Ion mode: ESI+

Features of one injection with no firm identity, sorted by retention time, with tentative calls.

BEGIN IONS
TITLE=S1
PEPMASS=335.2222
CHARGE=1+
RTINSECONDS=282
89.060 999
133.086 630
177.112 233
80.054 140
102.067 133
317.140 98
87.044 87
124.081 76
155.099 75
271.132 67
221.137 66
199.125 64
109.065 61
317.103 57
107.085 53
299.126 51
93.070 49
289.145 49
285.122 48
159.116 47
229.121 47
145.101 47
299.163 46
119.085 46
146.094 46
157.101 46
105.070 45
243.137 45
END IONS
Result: C20H31O4+; most likely C20H30O4 as [M+H]+. No structure assigned. Confidence 0.78.
Peak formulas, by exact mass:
157.101: C12H13+
119.085: C9H11+
109.065: C7H9O+
107.085: C8H11+
105.070: C8H9+
93.070: C7H9+
87.044: C4H7O2+

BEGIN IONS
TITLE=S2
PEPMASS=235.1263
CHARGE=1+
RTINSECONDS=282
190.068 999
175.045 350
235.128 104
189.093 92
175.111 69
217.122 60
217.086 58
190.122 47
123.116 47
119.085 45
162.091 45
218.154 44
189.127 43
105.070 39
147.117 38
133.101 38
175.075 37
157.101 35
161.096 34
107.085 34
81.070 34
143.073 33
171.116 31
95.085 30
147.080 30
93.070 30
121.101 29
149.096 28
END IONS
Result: C13H19N2S+; most likely C13H18N2S as [M+H]+. No structure assigned. Class: Indoles and derivatives. Confidence 0.77.
Peak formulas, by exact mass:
235.128: precursor
190.068: C11H12NS+ loss of C2H7N
175.045: C10H9NS+•
123.116: C9H15+
119.085: C9H11+

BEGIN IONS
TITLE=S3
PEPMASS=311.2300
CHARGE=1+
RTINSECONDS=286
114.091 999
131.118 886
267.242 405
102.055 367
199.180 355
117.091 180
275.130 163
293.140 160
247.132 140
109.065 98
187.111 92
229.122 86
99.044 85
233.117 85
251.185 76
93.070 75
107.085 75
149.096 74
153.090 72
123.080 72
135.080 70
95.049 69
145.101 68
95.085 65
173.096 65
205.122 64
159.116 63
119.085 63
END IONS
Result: Fragments with one fitting formula: 131.118 C6H15N2O+, 117.091 C6H13O2+, 114.091 C6H12NO+, 109.065 C7H9O+, 107.085 C8H11+, 102.055 C4H8NO2+, 99.044 C5H7O2+, 95.085 C7H11+, 95.049 C6H7O+, 93.070 C7H9+. Formula: undetermined. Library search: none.

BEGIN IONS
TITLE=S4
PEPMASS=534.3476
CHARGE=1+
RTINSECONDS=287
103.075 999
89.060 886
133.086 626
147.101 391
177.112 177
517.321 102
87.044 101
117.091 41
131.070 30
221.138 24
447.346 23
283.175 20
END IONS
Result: Likely COCCOCCOCCOCCOCCOCCOCCOCCOCCOCCOCCO (C23H48O12, [M+NH4]+). Confidence 0.77.
Peak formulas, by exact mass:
517.321: C23H49O12+ loss of NH3
177.112: C8H17O4+
147.101: C7H15O3+
117.091: C6H13O2+
103.075: C5H11O2+
89.060: C4H9O2+
87.044: C4H7O2+
Ranked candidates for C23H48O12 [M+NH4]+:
COCCOCCOCCOCCOCCOCCOCCOCCOCCOCCOCCO, p=0.77
something else, p=0.23

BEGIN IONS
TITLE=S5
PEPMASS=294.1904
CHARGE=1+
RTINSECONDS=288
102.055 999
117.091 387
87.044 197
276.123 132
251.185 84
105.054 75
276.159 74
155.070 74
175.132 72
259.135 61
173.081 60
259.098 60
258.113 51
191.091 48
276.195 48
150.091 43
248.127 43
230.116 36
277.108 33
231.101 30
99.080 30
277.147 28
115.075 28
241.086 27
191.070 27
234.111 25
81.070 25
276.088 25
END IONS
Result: Fragments with one fitting formula: 117.091 C6H13O2+, 105.054 C4H9O3+, 102.055 C4H8NO2+, 87.044 C4H7O2+. Ranked ion formulas (unconfirmed): C13H28NO6+ (58% of fragment height). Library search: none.

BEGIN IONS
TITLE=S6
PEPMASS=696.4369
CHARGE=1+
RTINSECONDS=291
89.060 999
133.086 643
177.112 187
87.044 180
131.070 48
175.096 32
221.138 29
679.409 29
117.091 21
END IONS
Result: Likely HO-PEG15-OH, OCCOCCOCCOCCOCCOCCOCCOCCOCCOCCOCCOCCOCCOCCOCCO (C30H62O16, [M+NH4]+). Confidence 0.89.
Peak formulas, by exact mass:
177.112: C8H17O4+
131.070: C6H11O3+
89.060: C4H9O2+
87.044: C4H7O2+
Ranked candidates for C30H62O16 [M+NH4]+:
HO-PEG15-OH, OCCOCCOCCOCCOCCOCCOCCOCCOCCOCCOCCOCCOCCOCCOCCO, p=0.89
something else, p=0.11

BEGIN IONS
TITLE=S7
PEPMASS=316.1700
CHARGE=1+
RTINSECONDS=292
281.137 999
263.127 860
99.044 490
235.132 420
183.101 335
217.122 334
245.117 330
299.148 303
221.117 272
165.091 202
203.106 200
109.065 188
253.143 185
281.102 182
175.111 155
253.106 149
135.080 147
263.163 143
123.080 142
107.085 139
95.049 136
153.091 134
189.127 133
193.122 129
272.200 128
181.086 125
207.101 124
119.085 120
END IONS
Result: Fragments with one fitting formula: 135.080 C9H11O+, 123.080 C8H11O+, 119.085 C9H11+, 109.065 C7H9O+, 107.085 C8H11+, 99.044 C5H7O2+, 95.049 C6H7O+. Formula: undetermined. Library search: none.

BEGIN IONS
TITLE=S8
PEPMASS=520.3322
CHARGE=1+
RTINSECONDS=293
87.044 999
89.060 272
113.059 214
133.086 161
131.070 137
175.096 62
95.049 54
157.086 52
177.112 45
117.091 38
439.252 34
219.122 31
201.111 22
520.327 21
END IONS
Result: Likely undecaethylene glycol, OCCOCCOCCOCCOCCOCCOCCOCCOCCOCCOCCO (C22H46O12, [M+NH4]+). Class: Organooxygen compounds. Confidence 0.71.
Peak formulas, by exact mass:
520.327: precursor
177.112: C8H17O4+
175.096: C8H15O4+
157.086: C8H13O3+
131.070: C6H11O3+
113.059: C6H9O2+
95.049: C6H7O+
89.060: C4H9O2+
87.044: C4H7O2+
Ranked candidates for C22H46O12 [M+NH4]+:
undecaethylene glycol, OCCOCCOCCOCCOCCOCCOCCOCCOCCOCCOCCO, p=0.71
something else, p=0.29
